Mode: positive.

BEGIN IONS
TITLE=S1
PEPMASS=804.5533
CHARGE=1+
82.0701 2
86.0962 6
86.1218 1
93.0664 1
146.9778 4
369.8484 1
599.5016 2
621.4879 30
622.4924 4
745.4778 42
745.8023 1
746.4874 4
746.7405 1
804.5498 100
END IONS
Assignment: The ion is C44H80NNaO8P+. Elutes at 303 s.

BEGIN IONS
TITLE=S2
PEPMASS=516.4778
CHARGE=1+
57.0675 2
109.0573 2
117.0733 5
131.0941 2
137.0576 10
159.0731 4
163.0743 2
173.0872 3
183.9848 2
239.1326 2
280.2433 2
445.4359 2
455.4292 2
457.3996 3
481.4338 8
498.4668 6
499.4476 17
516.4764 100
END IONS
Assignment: The ion is C34H62NO2+. Elutes at 287 s.

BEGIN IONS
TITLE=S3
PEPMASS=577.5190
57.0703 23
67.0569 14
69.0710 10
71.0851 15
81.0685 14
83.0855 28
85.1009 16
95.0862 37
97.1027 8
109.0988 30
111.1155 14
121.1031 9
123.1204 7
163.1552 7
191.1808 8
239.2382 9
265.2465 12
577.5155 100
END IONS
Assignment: The ion is C37H69O4+. A better scan would help confirm this. Elutes at 308 s.

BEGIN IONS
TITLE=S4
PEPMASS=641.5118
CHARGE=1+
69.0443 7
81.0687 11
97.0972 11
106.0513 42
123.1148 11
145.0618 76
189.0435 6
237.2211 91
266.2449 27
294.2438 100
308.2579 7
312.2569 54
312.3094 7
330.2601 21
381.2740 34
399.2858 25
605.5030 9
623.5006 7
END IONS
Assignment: Tentative composition C36H69N2O7+. A better scan would help confirm this. Elutes at 286 s.

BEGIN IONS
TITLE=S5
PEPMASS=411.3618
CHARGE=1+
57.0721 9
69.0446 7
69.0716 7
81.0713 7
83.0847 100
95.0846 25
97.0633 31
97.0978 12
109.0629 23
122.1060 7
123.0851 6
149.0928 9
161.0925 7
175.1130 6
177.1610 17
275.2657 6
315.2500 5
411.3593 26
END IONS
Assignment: Fragments with one fitting formula: 95.0846 C7H11+, 83.0847 C6H11+, 69.0446 C3H5N2+. No confident formula. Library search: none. Elutes at 301 s.

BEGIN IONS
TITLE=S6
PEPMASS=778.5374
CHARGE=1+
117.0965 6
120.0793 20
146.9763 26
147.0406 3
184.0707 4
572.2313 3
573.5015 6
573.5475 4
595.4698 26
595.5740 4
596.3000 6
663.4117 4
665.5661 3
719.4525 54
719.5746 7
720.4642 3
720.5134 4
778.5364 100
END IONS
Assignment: Tentative composition C42H78NNaO8P+. Elutes at 286 s.

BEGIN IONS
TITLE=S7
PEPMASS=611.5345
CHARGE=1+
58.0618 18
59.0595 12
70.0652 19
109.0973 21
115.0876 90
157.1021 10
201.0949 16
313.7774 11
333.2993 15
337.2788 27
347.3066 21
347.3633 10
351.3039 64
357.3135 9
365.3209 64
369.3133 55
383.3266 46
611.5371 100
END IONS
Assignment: Fragments with one fitting formula: 70.0652 C4H8N+, 59.0595 C2H7N2+. Often a marker: 70.0652 (proline immonium); isomers are possible. No confident formula. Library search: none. Elutes at 291 s.

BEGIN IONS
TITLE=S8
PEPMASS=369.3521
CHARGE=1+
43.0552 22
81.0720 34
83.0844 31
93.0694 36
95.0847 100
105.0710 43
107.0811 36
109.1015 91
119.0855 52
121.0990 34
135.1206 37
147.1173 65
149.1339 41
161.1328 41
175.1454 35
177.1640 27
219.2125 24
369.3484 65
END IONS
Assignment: The ion is C27H45+. Elutes at 296 s.

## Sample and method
Sample origin: Mus musculus
Method: Q-TOF positive mode, MS/MS, CSH column
Data set: Metabolomics Workbench ST000321 - GNPS - Effects of LGG on current drinkers gut metabolism
Tags: Metabolomics Workbench, ST000321, Metabolomics
